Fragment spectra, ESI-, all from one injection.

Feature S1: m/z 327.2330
strong (>30%): 283.243 [C21H31-] 327.232 [C22H31O2- (precursor)]
medium (5-30%): 229.196 [C17H25-]
weak (<5%): 59.014 [C2H3O2-] 121.102 [C9H13-] 249.187 [C16H25O2-]
Interpretation: A weak lead: FA 22:6, C22H32O2, [M-H]-.

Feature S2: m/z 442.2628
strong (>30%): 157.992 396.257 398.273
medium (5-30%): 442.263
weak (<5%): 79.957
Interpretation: Mass differences fit CO2 to 398.273, CH2O2 to 396.257. Candidate ion formulas, none certain: C23H40NO5S- (score 0.85, explains 100%). If C23H40NO5S-: main product ions: 398.273 C22H40NO3S-, 396.257 C22H38NO3S-, 157.992 C5H4NO3S-.

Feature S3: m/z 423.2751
strong (>30%): 44.998 [CHO2-]
weak (<5%): 89.024 [C3H5O3-]
Interpretation: Tentative composition C24H39O6-.

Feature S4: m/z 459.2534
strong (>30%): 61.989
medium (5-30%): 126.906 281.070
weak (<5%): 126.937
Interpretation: Candidate ion formulas, none certain: C22H39N2O6S- (score 0.23, explains 55%).

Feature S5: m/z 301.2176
strong (>30%): 301.217 [C20H29O2- (precursor)]
medium (5-30%): 257.228 [C19H29-]
weak (<5%): 59.014 [C2H3O2-] 203.180 [C15H23-] 223.172 229.194 232.925 255.234 257.193 283.200
Interpretation: Likely formula C20H30O2 ([M-H]-, ion C20H29O2-). Class: Fatty Acyls.

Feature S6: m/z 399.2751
strong (>30%): 44.998 [CHO2-]
Interpretation: Tentative composition C22H39O6-.

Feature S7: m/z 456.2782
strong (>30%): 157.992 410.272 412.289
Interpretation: Mass differences fit CO2 to 412.289, CH2O2 to 410.272. Candidate ion formulas, none certain: C24H42NO5S- (score 0.19, explains 100%).

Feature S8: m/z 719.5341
strong (>30%): 659.503 [C37H72O7P-]
medium (5-30%): 168.043 [C4H11NO4P-]
Interpretation: Likely formula C37H75N2O6P ([M+HCOO]-, ion C38H76N2O8P-).

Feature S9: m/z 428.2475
strong (>30%): 157.992 [C5H4NO3S-] 382.242 [C21H36NO3S-] 384.257 [C21H38NO3S-]
medium (5-30%): 44.999 [CHO2-]
weak (<5%): 79.958
Interpretation: Tentative composition C22H38NO5S-.
